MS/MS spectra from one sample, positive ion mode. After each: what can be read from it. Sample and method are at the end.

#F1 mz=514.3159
100.1118 ... 1.000 (C6H14N+), 119.0853 ... 0.197 (C9H11+), 99.0915 ... 0.124, 186.9950 ... 0.102, 268.9993 ... 0.062, 104.9924 ... 0.048, 83.0856 ... 0.045 (C6H11+), 135.0807 ... 0.037
Tentative composition C30H44NO6+. A better scan would help confirm this. tR 0.7 min. CE 30.

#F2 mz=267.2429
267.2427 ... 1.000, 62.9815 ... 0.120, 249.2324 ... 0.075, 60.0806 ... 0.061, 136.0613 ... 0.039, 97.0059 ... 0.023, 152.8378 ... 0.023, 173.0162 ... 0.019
Mass differences fit H2O to 249.2324. Low-mass fragments fit 60.0806 C3H10N+. The spectrum may be mixed. tR 0.7 min. CE 30.

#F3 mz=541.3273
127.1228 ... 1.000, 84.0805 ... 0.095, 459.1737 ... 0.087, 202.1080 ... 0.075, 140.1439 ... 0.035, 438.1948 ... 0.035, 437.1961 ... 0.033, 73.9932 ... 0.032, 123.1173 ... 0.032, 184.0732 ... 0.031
Low-mass fragments fit 127.1228 C7H15N2+, 84.0805 C5H10N+. Tentative formulas, best first: C31H45N2O6+ 0.32. The spectrum may be mixed. tR 0.7 min. CE 30.

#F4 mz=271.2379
58.0650 ... 1.000 (C3H8N+), 123.1165 ... 0.397 (C9H15+), 271.2388 ... 0.179 (C15H31N2O2+ (precursor)), 140.1432 ... 0.170 (C9H18N+), 102.0912 ... 0.146 (C5H12NO+), 84.0809 ... 0.070 (C5H10N+), 104.9921 ... 0.069, 115.0386 ... 0.055, 133.0491 ... 0.038, 130.1224 ... 0.035
Likely formula C15H30N2O2 ([M+H]+, ion C15H31N2O2+). tR 0.7 min. CE 30.

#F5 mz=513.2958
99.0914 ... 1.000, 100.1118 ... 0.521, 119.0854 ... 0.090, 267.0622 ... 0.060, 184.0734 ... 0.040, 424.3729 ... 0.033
Low-mass fragments fit 119.0854 C9H11+, 100.1118 C6H14N+, 99.0914 C5H11N2+. tR 0.7 min. CE 30.

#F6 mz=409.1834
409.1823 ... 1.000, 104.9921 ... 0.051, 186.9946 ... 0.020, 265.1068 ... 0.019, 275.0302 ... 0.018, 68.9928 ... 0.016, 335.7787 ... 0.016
The ion is C16H34KO9+. This ion alone may not settle the call. tR 0.7 min. CE 30.

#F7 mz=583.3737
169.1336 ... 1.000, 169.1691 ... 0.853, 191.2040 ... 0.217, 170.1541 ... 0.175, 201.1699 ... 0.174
Low-mass fragments fit 170.1541 C10H20NO+, 169.1336 C9H17N2O+. tR 0.7 min. CE 30.

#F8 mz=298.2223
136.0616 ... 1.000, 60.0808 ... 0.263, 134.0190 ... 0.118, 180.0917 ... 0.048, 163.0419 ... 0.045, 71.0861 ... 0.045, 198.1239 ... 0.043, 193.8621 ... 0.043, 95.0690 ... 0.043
Low-mass fragments fit 60.0808 C3H10N+. The spectrum may be mixed. tR 0.7 min. CE 30.

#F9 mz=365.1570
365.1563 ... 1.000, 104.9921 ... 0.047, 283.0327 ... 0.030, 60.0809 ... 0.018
Tentative composition C14H30KO8+. This ion alone may not settle the call. tR 0.7 min. CE 30.

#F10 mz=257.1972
157.1333 ... 1.000 (C8H17N2O+), 198.1234 ... 0.676 (C9H16N3O2+ (C3H9N lost)), 114.0911 ... 0.256 (C6H12NO+), 116.0701 ... 0.186 (C5H10NO2+), 112.0754 ... 0.178 (C6H10NO+), 70.0650 ... 0.124 (C4H8N+), 172.1449 ... 0.107 (C8H18N3O+ (C4H7NO lost)), 175.0342 ... 0.089, 116.1069 ... 0.068 (C6H14NO+), 58.0650 ... 0.066 (C3H8N+), 155.1177 ... 0.066 (C8H15N2O+), 198.1443 ... 0.056, 182.1526 ... 0.051, 142.1230 ... 0.047 (C8H16NO+), 140.1052 ... 0.044, 123.1167 ... 0.044 (C9H15+), 239.2169 ... 0.040, 199.1811 ... 0.040 (C11H23N2O+ (CH2N2O lost))
Likely formula C12H24N4O2 ([M+H]+, ion C12H25N4O2+). The spectrum may be mixed. tR 0.7 min. CE 30.

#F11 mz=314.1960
216.1228 ... 1.000 (C10H18NO4+ (C6H10O lost)), 60.0808 ... 0.307 (C3H10N+), 58.0650 ... 0.277 (C3H8N+), 140.1433 ... 0.132 (C9H18N+), 123.1167 ... 0.125 (C9H15+), 159.0650 ... 0.119 (C7H11O4+), 102.1272 ... 0.072 (C6H16N+)
Tentative composition C16H28NO5+. The spectrum may be mixed. tR 0.7 min. CE 30.

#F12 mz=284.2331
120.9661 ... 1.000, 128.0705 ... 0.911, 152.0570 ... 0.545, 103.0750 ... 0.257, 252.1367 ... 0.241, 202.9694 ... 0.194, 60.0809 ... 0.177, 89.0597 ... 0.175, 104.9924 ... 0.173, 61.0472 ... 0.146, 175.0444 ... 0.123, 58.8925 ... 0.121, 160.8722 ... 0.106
Low-mass fragments fit 128.0705 C6H10NO2+, 103.0750 C5H11O2+, 89.0597 C4H9O2+, 60.0809 C3H10N+. The spectrum may be mixed. tR 0.7 min. CE 30.

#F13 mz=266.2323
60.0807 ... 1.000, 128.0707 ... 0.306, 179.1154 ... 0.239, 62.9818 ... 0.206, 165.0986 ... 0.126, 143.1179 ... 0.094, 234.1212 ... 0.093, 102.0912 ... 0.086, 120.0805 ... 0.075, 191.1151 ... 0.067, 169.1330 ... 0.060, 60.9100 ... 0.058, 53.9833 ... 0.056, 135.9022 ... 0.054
Low-mass fragments fit 60.0807 C3H10N+. The spectrum may be mixed. tR 0.7 min. CE 30.

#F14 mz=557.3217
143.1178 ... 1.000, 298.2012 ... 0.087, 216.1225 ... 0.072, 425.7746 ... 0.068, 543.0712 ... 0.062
Low-mass fragments fit 143.1178 C7H15N2O+. Tentative formulas, best first: C31H45N2O7+ 0.43. tR 0.7 min. CE 30.

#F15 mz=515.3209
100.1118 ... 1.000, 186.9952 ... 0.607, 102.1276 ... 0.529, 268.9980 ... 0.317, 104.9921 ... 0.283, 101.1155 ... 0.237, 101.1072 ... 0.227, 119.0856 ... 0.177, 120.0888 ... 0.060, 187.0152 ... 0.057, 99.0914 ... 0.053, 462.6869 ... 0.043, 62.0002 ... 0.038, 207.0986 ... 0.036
Tentative composition C30H44NO6+. What was isolated is the M+1 isotope of that ion. tR 0.7 min. CE 30.

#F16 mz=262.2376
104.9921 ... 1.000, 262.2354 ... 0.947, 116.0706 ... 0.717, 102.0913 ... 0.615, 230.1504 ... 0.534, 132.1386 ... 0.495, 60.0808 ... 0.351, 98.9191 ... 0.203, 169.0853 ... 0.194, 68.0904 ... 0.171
Low-mass fragments fit 102.0913 C5H12NO+, 60.0808 C3H10N+. The spectrum may be mixed. tR 0.7 min. CE 30.

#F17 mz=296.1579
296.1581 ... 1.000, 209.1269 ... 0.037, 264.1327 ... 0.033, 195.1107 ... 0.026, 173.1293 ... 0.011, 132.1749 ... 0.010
Tentative composition C12H23N3NaO4+. tR 0.7 min. CE 30.

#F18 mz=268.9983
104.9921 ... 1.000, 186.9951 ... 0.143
Likely salt cluster ion: C6H9O6Na4+. A better scan would help confirm this. tR 0.8 min. CE 30.

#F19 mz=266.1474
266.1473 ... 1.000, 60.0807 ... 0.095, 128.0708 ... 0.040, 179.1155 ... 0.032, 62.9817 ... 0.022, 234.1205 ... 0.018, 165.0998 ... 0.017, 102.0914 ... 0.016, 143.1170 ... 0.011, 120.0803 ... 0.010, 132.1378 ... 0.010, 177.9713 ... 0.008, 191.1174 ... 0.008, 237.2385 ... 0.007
Mass differences fit CH4O to 234.1205. Low-mass fragments fit 132.1378 C7H18NO+, 128.0708 C6H10NO2+, 102.0914 C5H12NO+, 60.0807 C3H10N+. Tentative formulas, best first: C11H21N3NaO3+ 0.16. tR 0.8 min. CE 30.

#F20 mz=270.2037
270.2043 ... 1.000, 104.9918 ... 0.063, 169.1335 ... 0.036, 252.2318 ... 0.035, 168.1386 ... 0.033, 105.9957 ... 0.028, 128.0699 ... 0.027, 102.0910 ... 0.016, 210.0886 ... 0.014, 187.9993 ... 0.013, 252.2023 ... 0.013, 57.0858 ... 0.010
Low-mass fragments fit 128.0699 C6H10NO2+, 102.0910 C5H12NO+. tR 0.8 min. CE 30.

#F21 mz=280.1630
280.1622 ... 1.000 (C12H23N3NaO3+ (precursor)), 118.0650 ... 0.053 (C8H8N+), 135.0801 ... 0.031 (C9H11O+), 179.1154 ... 0.031 (C8H16N2NaO+), 104.9916 ... 0.026, 193.1303 ... 0.024 (C9H18N2NaO+ (C3H5NO2 lost)), 60.0805 ... 0.023 (C3H10N+), 194.1257 ... 0.022 (C8H17N3NaO+ (C4H6O2 lost)), 166.0726 ... 0.021, 248.1360 ... 0.021 (C11H19N3NaO2+ (CH4O lost)), 222.1474 ... 0.017, 220.1063 ... 0.015, 103.8872 ... 0.012, 232.8323 ... 0.012, 210.1193 ... 0.011
Tentative composition C12H23N3NaO3+. This ion alone may not settle the call. tR 0.8 min. CE 30.

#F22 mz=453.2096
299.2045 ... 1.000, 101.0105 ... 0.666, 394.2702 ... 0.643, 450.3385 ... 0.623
The ion is C18H38KO10+. This ion alone may not settle the call. The spectrum may be mixed. tR 0.8 min. CE 30.

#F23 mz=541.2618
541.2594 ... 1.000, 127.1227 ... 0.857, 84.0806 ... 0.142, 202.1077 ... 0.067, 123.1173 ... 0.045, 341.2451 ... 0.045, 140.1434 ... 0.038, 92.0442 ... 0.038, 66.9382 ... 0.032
Low-mass fragments fit 127.1227 C7H15N2+, 84.0806 C5H10N+. Tentative formulas, best first: C23H37N6O9+ 0.18. The spectrum may be mixed. tR 0.8 min. CE 30.

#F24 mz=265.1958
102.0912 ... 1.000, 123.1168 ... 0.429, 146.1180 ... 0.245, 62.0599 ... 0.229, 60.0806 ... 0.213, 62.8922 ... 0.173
Low-mass fragments fit 102.0912 C5H12NO+, 62.0599 C2H8NO+, 60.0806 C3H10N+. The spectrum may be mixed. tR 0.8 min. CE 30.

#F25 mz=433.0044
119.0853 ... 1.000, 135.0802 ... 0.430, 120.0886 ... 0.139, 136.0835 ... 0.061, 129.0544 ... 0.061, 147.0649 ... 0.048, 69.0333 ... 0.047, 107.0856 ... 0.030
Tentative formulas, best first: C10H15N2O13P2+ 0.77; C12H15KN2O11P+ 0.15. The first would be C10H14N2O13P2 as [M+H]+. Assuming C10H15N2O13P2+: peaks explained: 147.0649 C6H11O4+, 135.0802 C9H11O+, 129.0544 C6H9O3+, 119.0853 C9H11+, 69.0333 C4H5O+. The spectrum may be mixed. tR 0.8 min. CE 30.

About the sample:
Species: Caenorhabditis elegans
Acquired on: Thermo Orbitrap ID-X Tribrid
Study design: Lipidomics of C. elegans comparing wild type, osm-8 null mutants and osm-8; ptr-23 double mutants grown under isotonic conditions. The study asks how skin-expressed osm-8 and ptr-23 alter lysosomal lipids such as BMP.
This injection: medium: NGM plates with OP50, 51 mM NaCl; material: whole worms (day 1 adults); genotype: osm-8(dr170) ptr-23(dr180) double mutant; time: day 1 adult; method: positive mode lipidomics, C18
Title: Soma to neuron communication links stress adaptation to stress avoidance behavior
